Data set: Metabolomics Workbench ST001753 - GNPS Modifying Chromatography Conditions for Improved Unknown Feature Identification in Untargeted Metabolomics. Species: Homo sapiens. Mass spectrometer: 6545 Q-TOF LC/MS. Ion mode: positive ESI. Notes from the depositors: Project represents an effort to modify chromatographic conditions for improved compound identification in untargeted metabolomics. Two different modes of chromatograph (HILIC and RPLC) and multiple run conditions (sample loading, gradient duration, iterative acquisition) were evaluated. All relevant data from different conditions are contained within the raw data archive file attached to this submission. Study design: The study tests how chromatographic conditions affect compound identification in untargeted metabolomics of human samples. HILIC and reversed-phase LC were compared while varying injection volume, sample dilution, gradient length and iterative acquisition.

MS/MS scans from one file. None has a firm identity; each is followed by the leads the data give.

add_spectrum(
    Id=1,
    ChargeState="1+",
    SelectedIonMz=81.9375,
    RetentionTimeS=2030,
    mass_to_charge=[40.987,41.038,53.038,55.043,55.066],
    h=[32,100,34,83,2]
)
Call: No confident formula. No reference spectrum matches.

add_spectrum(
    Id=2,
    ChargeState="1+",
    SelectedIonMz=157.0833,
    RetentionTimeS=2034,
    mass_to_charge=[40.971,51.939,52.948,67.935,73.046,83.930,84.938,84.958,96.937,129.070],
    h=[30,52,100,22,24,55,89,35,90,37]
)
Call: No confident formula. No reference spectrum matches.

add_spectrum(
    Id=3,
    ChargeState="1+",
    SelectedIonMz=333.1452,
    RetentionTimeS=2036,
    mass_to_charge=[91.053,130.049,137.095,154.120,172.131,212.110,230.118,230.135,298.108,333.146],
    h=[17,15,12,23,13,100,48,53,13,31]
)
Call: Neutral losses: H2O + NH3 to 298.108. No confident formula. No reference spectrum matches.

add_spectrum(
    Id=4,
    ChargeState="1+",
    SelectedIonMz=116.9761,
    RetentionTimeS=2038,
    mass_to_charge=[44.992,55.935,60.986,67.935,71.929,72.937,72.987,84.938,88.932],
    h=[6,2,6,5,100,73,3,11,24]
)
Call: Reads as inorganic or metal-containing ion. Confidence 0.80.

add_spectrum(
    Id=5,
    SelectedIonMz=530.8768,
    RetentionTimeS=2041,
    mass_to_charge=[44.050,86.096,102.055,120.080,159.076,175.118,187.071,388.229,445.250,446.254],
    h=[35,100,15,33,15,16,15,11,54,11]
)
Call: Low-mass fragments fit 159.076 C6H11N2O3+, 120.080 C8H10N+, 102.055 C4H8NO2+, 86.096 C5H12N+, 44.050 C2H6N+. No confident formula. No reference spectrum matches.

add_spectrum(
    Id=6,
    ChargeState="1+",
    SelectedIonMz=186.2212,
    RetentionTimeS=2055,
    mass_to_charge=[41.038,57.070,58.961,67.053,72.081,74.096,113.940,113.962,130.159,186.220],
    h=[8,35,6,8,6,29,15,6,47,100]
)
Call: Tentative composition C12H28N+. This spectrum alone may not be enough to confirm it. Confidence 0.84.
Peak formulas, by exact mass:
- 41.038 = C3H5+
- 57.070 = C4H9+
- 72.081 = C4H10N+
- 74.096 = C4H12N+
- 130.159 = C8H20N+ (C4H8 lost)
- 186.220 = C12H28N+ precursor

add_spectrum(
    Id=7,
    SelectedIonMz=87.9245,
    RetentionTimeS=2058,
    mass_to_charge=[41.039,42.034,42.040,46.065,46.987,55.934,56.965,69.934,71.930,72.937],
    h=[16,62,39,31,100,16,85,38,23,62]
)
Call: No confident formula. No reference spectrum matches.

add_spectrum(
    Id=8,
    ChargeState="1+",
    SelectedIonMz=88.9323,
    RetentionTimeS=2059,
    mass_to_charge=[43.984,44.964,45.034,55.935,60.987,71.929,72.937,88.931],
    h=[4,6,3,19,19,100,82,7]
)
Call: Reads as inorganic or metal-containing ion. Confidence 0.80.

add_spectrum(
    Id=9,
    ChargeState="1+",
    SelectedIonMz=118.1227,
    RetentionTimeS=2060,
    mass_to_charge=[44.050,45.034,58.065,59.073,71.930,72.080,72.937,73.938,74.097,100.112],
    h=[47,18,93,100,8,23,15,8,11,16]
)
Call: [M+H]+ of C6H15NO, probably N,N-Diethylethanolamine, CCN(CC)CCO. Confidence 0.79.
Peak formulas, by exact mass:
- 44.050 = C2H6N+ (C4H10O lost)
- 45.034 = C2H5O+ (C4H11N lost)
- 58.065 = C3H8N+ (C3H8O lost)
- 72.080 = C4H10N+ (C2H6O lost)
- 74.097 = C4H12N+ (C2H4O lost)
- 100.112 = C6H14N+ (H2O lost)
Possible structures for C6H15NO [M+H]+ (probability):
- 0.79 N,N-Diethylethanolamine, CCN(CC)CCO
- 0.21 something else

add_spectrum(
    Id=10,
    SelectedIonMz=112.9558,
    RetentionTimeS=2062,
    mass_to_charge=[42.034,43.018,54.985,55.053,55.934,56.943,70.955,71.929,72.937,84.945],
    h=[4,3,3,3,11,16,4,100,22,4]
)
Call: Reads as inorganic or metal-containing ion. Confidence 0.80.

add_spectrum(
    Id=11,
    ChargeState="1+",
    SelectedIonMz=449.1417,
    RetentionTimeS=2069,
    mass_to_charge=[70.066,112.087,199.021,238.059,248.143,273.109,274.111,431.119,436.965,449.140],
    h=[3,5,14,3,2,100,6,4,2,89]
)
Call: Tentative composition C20H26NaO10+. This scan alone may not settle the call. Confidence 0.83.
Peak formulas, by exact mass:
- 199.021 = C6H8NaO6+
- 273.109 = C14H18NaO4+
- 449.140 = C20H26NaO10+ precursor

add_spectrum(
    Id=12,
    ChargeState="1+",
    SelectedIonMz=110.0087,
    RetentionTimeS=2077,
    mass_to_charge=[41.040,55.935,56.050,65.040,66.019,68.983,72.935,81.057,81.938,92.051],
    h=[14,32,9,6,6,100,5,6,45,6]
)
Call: Reads as inorganic or metal-containing ion. Confidence 0.80.

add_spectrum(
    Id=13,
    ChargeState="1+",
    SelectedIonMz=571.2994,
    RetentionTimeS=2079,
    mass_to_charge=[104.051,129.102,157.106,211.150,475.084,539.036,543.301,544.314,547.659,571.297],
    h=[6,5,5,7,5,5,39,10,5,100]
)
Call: Neutral losses: CO to 543.301. Low-mass fragments fit 129.102 C6H13N2O+. No confident formula. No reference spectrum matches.

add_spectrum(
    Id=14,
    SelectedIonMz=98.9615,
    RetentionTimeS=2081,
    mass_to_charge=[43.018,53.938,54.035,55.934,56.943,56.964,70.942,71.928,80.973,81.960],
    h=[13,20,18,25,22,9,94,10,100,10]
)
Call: Reads as inorganic or metal-containing ion. Confidence 0.80.

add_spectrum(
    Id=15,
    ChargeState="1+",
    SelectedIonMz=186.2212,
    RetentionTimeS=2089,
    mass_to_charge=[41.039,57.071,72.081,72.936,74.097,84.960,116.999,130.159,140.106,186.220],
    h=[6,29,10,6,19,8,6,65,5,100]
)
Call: Tentative composition C12H28N+. This spectrum alone may not be enough to confirm it. Confidence 0.81.
Peak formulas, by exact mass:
- 41.039 = C3H5+
- 57.071 = C4H9+
- 72.081 = C4H10N+
- 74.097 = C4H12N+
- 130.159 = C8H20N+ (C4H8 lost)
- 186.220 = C12H28N+ precursor

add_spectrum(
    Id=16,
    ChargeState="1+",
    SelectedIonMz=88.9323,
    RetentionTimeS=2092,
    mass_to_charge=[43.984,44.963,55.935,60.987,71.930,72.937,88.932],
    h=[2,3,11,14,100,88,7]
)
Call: Reads as inorganic or metal-containing ion. Confidence 0.80.

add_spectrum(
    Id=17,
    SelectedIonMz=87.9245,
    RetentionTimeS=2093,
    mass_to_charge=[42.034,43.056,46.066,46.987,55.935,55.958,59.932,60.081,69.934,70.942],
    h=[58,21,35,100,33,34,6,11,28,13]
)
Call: Reads as inorganic or metal-containing ion. Confidence 0.80.

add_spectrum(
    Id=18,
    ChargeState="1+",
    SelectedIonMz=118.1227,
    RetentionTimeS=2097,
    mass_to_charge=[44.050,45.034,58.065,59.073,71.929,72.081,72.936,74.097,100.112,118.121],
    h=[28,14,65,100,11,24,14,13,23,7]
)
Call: [M+H]+ of C6H15NO, probably N,N-Diethylethanolamine, CCN(CC)CCO. Confidence 0.79.
Peak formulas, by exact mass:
- 44.050 = C2H6N+ (C4H10O lost)
- 45.034 = C2H5O+ (C4H11N lost)
- 58.065 = C3H8N+ (C3H8O lost)
- 72.081 = C4H10N+ (C2H6O lost)
- 74.097 = C4H12N+ (C2H4O lost)
- 100.112 = C6H14N+ (H2O lost)
Possible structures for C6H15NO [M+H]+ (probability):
- 0.79 N,N-Diethylethanolamine, CCN(CC)CCO
- 0.21 something else

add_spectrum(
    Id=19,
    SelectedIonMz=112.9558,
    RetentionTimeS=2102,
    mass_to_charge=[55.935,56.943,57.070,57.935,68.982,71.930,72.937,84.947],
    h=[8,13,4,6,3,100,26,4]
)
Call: Reads as inorganic or metal-containing ion. Confidence 0.80.

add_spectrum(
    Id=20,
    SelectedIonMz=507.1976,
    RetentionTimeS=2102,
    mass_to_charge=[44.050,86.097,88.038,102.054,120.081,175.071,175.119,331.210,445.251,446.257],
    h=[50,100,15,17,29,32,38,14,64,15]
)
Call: Low-mass fragments fit 120.081 C8H10N+, 102.054 C4H8NO2+, 88.038 C3H6NO2+, 86.097 C5H12N+. No confident formula. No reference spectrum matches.

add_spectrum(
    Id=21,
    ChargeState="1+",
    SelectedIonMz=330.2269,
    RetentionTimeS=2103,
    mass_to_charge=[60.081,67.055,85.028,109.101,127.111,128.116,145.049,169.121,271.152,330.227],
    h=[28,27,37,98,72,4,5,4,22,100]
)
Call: Ion C17H32NO5+, likely [M+H]+ of C17H31NO5; structure open. Confidence 0.89.
Peak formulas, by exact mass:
- 60.081 = C3H10N+
- 67.055 = C5H7+
- 85.028 = C4H5O2+
- 109.101 = C8H13+
- 127.111 = C8H15O+
- 145.049 = C6H9O4+
- 169.121 = C10H17O2+
- 330.227 = C17H32NO5+ precursor

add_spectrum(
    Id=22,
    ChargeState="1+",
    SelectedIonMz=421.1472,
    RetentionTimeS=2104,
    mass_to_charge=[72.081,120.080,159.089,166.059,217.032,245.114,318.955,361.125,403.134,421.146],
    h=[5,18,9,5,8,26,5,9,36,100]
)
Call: Neutral losses: C2H4O2 to 361.125, C6H8O6 to 245.114. Low-mass fragments fit 120.080 C8H10N+, 72.081 C4H10N+. No confident formula. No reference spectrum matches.

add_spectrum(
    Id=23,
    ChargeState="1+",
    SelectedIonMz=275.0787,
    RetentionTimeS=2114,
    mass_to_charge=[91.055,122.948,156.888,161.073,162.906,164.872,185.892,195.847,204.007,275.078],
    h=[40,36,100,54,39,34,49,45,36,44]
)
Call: Composition C15H12N2NaO2+; not identified further. This ion alone may not settle the call. Much of the strong signal is not assigned to this ion.

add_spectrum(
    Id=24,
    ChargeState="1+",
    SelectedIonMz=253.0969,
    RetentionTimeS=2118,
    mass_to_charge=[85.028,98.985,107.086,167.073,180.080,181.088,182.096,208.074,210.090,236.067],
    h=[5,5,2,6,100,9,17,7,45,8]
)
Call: Tentatively Oxcarbazepine, NC(=O)N1c2ccccc2CC(=O)c2ccccc21 (C15H12N2O2, [M+H]+). Confidence 0.59.
Peak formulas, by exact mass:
- 85.028 = C4H5O2+
- 180.080 = C13H10N+ (C2H3NO2 lost)
- 182.096 = C13H12N+ (C2HNO2 lost)
- 210.090 = C14H12NO+ (HNCO lost)
Possible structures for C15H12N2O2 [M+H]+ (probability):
- 0.59 Oxcarbazepine, NC(=O)N1c2ccccc2CC(=O)c2ccccc21
- 0.19 Carbamazepine-10,11-epoxide, NC(=O)N1c2ccccc2C2OC2c2ccccc21
- 0.22 something else

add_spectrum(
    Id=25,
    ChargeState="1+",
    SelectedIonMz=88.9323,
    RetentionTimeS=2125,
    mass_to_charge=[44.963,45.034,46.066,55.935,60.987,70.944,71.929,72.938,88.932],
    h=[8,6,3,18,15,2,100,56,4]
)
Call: Reads as inorganic or metal-containing ion. Confidence 0.80.

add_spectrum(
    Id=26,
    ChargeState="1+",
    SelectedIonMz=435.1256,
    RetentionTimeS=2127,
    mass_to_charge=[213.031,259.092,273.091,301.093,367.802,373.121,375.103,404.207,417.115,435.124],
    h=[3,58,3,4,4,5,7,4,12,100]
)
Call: Tentative composition C19H24NaO10+. Confidence 0.54.
Peak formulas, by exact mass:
- 259.092 = C13H16NaO4+
- 375.103 = C17H20NaO8+ (C2H4O2 lost)
- 417.115 = C19H22NaO9+ (H2O lost)
- 435.124 = C19H24NaO10+ precursor

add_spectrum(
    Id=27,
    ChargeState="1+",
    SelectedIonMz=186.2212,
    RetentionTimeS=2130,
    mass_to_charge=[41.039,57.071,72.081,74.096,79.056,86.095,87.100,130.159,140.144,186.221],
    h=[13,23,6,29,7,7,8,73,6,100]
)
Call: Tentative composition C12H28N+. This spectrum alone may not be enough to confirm it. Confidence 0.84.
Peak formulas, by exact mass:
- 41.039 = C3H5+
- 57.071 = C4H9+
- 72.081 = C4H10N+
- 74.096 = C4H12N+
- 86.095 = C5H12N+
- 130.159 = C8H20N+ (C4H8 lost)
- 186.221 = C12H28N+ precursor

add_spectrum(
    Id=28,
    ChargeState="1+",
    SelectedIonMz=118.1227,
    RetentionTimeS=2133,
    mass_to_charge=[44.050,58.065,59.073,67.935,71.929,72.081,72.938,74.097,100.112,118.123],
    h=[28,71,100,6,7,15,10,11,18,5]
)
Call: [M+H]+ of C6H15NO, probably N,N-Diethylethanolamine, CCN(CC)CCO. Class: Organonitrogen compounds. Confidence 0.78.
Peak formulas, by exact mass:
- 44.050 = C2H6N+ (C4H10O lost)
- 58.065 = C3H8N+ (C3H8O lost)
- 72.081 = C4H10N+ (C2H6O lost)
- 74.097 = C4H12N+ (C2H4O lost)
- 100.112 = C6H14N+ (H2O lost)
- 118.123 = C6H16NO+ precursor
Possible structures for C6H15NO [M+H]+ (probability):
- 0.78 N,N-Diethylethanolamine, CCN(CC)CCO
- 0.22 something else

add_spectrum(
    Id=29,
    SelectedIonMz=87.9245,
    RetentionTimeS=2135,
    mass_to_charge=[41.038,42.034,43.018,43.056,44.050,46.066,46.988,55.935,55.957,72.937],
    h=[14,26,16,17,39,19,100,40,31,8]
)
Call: Reads as inorganic or metal-containing ion. Confidence 0.80.

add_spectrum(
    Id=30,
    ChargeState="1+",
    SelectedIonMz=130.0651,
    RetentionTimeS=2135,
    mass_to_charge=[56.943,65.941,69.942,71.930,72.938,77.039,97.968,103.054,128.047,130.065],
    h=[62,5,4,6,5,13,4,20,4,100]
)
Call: Tentative composition C9H8N+. This spectrum alone may not be enough to confirm it.

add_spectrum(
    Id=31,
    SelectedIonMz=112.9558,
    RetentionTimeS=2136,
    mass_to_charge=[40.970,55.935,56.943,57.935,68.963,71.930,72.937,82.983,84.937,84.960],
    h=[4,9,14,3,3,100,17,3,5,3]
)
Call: Reads as inorganic or metal-containing ion. Confidence 0.80.

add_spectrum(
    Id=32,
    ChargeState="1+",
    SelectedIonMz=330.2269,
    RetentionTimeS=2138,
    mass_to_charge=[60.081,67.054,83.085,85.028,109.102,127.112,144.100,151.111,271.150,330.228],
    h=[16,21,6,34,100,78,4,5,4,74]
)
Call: Ion C17H32NO5+, likely [M+H]+ of C17H31NO5; structure open. Confidence 0.89.
Peak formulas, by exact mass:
- 60.081 = C3H10N+
- 67.054 = C5H7+
- 83.085 = C6H11+
- 85.028 = C4H5O2+
- 109.102 = C8H13+
- 127.112 = C8H15O+
- 151.111 = C10H15O+
- 330.228 = C17H32NO5+ precursor

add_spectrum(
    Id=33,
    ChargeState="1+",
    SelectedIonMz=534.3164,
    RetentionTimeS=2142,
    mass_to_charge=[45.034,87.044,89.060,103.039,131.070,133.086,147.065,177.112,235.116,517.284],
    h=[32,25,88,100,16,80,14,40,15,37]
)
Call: Low-mass fragments fit 133.086 C6H13O3+, 103.039 C4H7O3+, 89.060 C4H9O2+, 87.044 C4H7O2+. No confident formula. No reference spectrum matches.

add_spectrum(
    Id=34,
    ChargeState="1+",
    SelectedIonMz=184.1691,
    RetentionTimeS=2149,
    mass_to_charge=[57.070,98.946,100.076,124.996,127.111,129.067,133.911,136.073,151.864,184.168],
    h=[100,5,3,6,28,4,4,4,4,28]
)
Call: Tentative composition C11H22NO+. This scan alone may not settle the call. Confidence 0.75.
Peak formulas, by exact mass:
- 57.070 = C4H9+
- 127.111 = C8H15O+ (C3H7N lost)
- 184.168 = C11H22NO+ precursor
